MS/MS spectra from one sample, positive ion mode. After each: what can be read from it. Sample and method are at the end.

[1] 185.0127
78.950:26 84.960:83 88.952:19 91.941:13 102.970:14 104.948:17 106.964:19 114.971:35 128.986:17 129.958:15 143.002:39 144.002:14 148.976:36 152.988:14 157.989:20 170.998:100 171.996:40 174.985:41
Reads as inorganic or metal-containing ion. (p = 0.80). It comes off at 0.1 min.

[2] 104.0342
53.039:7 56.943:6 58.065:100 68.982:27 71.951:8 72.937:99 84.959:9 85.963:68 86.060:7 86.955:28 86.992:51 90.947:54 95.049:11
Best ion formula, uncertain: C3H6NO3+. Some main peaks are unassigned, so the spectrum may be mixed. It comes off at 0.1 min.

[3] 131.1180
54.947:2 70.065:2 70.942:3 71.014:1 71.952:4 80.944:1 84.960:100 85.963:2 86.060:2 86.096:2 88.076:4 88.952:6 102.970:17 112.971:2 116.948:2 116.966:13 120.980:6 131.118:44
Reads as inorganic or metal-containing ion. (p = 0.80). It comes off at 0.1 min.

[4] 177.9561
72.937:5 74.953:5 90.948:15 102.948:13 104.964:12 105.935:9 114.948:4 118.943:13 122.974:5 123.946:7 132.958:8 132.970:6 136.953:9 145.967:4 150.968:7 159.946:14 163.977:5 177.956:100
Reads as inorganic or metal-containing ion. (p = 0.80). It comes off at 0.1 min.

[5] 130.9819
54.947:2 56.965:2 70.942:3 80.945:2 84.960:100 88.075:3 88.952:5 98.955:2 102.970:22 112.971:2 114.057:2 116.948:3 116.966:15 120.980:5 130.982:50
Reads as inorganic or metal-containing ion. (p = 0.80). It comes off at 0.1 min.

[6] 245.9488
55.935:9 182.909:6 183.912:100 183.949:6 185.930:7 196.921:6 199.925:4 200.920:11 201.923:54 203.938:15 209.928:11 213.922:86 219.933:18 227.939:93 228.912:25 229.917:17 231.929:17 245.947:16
Reads as inorganic or metal-containing ion. (p = 0.80). It comes off at 0.1 min.

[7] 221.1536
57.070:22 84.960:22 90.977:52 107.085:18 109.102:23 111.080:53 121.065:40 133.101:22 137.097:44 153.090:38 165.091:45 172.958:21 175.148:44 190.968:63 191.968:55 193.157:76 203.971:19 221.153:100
Ion formula C14H21O2+; adduct and structure open. (p = 0.99). It comes off at 0.1 min.
Annotated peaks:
- 57.070 C4H9+
- 107.085 C8H11+
- 109.102 C8H13+
- 111.080 C7H11O+
- 121.065 C8H9O+
- 133.101 C10H13+ loss of C4H8O2
- 137.097 C9H13O+ loss of C5H8O
- 153.090 C9H13O2+ loss of C5H8
- 165.091 C10H13O2+ loss of C4H8
- 175.148 C13H19+ loss of CH2O2
- 221.153 C14H21O2+ (precursor)

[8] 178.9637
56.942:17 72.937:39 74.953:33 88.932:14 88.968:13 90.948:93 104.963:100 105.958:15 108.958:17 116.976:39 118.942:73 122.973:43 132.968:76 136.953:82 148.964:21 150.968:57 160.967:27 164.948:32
Reads as inorganic or metal-containing ion. (p = 0.80). It comes off at 0.2 min.

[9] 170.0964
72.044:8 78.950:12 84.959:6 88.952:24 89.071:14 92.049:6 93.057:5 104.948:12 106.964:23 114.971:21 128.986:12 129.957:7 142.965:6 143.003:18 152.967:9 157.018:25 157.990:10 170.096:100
Best ion formula, uncertain: C12H12N+. Some main peaks are unassigned, so the spectrum may be mixed. It comes off at 0.2 min.

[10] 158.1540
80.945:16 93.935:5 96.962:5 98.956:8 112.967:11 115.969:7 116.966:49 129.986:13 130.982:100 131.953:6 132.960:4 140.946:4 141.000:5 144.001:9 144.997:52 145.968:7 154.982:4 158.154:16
Best ion formula, uncertain: C9H20NO+. The call may need more than this one scan. Some main peaks are unassigned, so the spectrum may be mixed. It comes off at 0.2 min.

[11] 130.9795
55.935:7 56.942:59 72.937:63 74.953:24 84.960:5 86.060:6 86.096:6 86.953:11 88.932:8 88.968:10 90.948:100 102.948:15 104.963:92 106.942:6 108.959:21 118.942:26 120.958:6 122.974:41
Reads as inorganic or metal-containing ion. (p = 0.65). It comes off at 0.2 min.

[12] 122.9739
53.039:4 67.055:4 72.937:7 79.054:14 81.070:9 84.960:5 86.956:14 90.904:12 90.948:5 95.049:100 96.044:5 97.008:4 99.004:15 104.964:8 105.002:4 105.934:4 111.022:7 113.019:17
No confident match or formula. It comes off at 0.2 min.

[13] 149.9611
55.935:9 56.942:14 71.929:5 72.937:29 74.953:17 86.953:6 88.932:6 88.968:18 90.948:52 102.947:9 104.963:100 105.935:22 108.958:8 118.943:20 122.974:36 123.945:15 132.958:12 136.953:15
Reads as inorganic or metal-containing ion. (p = 0.80). It comes off at 0.2 min.

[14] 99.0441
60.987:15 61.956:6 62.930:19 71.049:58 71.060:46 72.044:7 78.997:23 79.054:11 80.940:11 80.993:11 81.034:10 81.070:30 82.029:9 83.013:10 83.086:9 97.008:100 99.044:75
Best ion formula, uncertain: C5H7O2+. It comes off at 0.2 min.

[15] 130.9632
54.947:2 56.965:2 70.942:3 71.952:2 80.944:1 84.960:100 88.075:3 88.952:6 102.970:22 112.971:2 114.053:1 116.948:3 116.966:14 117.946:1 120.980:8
Reads as inorganic or metal-containing ion. (p = 0.80). It comes off at 0.2 min.

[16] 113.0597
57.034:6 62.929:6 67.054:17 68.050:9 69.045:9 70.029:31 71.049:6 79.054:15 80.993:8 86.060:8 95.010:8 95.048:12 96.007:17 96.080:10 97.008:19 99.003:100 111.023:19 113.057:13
Ion C6H9O2+, likely [M+H]+ of C6H8O2; structure open. It comes off at 0.2 min.

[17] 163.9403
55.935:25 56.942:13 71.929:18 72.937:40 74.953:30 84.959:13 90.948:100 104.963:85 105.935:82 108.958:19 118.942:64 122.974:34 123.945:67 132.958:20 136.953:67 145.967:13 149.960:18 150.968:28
Reads as inorganic or metal-containing ion. (p = 0.80). It comes off at 0.2 min.

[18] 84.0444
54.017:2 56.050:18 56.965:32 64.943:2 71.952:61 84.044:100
Best ion formula, uncertain: C4H6NO+. The call may need more than this one scan. It comes off at 0.2 min.

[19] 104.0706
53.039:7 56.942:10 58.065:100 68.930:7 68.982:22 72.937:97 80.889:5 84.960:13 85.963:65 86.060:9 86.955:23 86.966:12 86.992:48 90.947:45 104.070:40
Ion C4H10NO2+, likely [M+H]+ of C4H9NO2; structure open. Some main peaks are unassigned, so the spectrum may be mixed. It comes off at 0.2 min.

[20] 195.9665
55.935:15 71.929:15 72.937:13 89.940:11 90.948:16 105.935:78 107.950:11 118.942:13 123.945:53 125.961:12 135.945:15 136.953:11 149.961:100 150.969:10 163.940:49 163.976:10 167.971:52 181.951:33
Reads as inorganic or metal-containing ion. (p = 0.80). It comes off at 0.2 min.

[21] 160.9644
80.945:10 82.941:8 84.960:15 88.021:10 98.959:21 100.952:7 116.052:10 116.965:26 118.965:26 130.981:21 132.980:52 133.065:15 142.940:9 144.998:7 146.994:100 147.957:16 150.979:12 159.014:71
Reads as inorganic or metal-containing ion. (p = 0.80). It comes off at 0.2 min.

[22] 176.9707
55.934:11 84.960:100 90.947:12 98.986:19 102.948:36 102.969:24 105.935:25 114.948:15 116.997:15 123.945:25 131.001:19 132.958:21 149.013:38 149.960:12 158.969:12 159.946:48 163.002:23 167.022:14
Reads as inorganic or metal-containing ion. (p = 0.80). It comes off at 0.3 min.

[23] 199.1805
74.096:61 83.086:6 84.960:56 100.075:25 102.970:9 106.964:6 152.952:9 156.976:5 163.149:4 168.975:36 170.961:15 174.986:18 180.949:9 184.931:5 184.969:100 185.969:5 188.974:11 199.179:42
Ion C11H23N2O+, likely [M+H]+ of C11H22N2O; structure open. Some main peaks are unassigned, so the spectrum may be mixed. It comes off at 0.3 min.

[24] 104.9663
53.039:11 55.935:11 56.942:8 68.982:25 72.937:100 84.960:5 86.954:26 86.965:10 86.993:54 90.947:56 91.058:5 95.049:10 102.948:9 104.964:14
Reads as inorganic or metal-containing ion. (p = 0.80). It comes off at 0.3 min.

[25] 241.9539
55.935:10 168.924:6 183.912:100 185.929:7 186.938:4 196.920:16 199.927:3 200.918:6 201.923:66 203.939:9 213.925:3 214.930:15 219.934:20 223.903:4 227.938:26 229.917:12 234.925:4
Reads as inorganic or metal-containing ion. (p = 0.80). It comes off at 0.3 min.

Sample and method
Species: Mus musculus
Instrument: Q Exactive HF
This injection: material: pancreatic islets
Data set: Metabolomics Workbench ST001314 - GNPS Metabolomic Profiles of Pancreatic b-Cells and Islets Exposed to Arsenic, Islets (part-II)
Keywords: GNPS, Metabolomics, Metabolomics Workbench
